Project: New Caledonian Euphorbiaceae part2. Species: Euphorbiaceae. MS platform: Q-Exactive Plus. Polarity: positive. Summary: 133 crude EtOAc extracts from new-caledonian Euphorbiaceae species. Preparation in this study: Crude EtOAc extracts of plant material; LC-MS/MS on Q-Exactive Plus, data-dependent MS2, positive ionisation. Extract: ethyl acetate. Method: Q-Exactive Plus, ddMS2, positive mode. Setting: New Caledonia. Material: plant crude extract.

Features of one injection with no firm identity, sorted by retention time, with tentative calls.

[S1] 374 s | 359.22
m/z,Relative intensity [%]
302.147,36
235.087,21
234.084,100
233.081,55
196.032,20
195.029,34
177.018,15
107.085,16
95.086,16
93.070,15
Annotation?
Small ions: 107.085 C8H11+, 95.086 C7H11+, 93.070 C7H9+.

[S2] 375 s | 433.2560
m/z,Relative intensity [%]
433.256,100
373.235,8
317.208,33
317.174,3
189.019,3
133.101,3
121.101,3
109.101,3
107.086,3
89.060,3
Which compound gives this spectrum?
Small ions: 133.101 C10H13+, 109.101 C8H13+, 107.086 C8H11+, 89.060 C4H9O2+.

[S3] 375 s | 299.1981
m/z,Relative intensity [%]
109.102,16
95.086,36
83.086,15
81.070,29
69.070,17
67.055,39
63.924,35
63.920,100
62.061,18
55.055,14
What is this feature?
Small ions: 109.102 C8H13+, 95.086 C7H11+, 83.086 C6H11+, 81.070 C6H9+, 69.070 C5H9+, 67.055 C5H7+, 62.061 C2H8NO+, 55.055 C4H7+.

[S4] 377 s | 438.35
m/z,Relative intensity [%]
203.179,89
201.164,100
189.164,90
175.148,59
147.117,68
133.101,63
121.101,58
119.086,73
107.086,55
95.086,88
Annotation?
Small ions: 147.117 C11H15+, 133.101 C10H13+, 119.086 C9H11+, 107.086 C8H11+, 95.086 C7H11+.

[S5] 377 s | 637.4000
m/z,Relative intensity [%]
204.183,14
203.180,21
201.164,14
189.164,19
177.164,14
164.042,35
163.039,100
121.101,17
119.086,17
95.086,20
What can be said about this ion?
Ion formula probably C39H55O7+. The selected precursor is its M+2 isotope peak. Confidence 0.76.

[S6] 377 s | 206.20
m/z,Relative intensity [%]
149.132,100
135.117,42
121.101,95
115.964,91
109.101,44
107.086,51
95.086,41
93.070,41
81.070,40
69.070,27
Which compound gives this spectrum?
Unassigned.

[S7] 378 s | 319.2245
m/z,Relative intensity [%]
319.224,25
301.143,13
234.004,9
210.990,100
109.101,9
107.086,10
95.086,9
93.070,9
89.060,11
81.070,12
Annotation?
Small ions: 109.101 C8H13+, 107.086 C8H11+, 95.086 C7H11+, 93.070 C7H9+, 89.060 C4H9O2+, 81.070 C6H9+.

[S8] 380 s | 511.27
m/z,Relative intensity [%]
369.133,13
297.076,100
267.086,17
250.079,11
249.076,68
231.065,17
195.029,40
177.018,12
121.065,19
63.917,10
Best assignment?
Small ions: 121.065 C8H9O+.

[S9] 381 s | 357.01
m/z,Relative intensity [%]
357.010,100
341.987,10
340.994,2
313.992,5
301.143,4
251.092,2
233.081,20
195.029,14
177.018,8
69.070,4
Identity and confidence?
Small ions: 69.070 C5H9+.

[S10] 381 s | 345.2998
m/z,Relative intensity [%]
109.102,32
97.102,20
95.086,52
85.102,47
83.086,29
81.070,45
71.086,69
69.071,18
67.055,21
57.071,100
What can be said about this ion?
Small ions: 109.102 C8H13+, 97.102 C7H13+, 95.086 C7H11+, 85.102 C6H13+, 83.086 C6H11+, 81.070 C6H9+, 71.086 C5H11+, 69.071 C5H9+, 67.055 C5H7+.

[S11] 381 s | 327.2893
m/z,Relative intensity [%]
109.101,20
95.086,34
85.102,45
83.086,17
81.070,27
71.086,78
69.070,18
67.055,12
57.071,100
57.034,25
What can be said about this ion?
Small ions: 109.101 C8H13+, 95.086 C7H11+, 85.102 C6H13+, 83.086 C6H11+, 81.070 C6H9+, 71.086 C5H11+, 69.070 C5H9+.

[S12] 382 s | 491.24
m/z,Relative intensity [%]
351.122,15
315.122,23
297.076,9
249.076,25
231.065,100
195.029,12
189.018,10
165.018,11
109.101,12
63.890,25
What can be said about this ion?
Small ions: 109.101 C8H13+.

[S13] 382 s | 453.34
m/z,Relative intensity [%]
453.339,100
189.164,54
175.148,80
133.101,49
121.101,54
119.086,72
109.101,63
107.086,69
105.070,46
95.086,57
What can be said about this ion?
Small ions: 133.101 C10H13+, 119.086 C9H11+, 109.101 C8H13+, 107.086 C8H11+, 105.070 C8H9+, 95.086 C7H11+.

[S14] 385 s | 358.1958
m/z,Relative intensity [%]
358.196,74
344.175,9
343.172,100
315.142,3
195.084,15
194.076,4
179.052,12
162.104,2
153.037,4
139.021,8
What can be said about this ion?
Unknown.

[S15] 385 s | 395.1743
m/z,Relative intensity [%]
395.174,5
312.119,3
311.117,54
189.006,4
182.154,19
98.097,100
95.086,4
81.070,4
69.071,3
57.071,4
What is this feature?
Small ions: 98.097 C6H12N+.
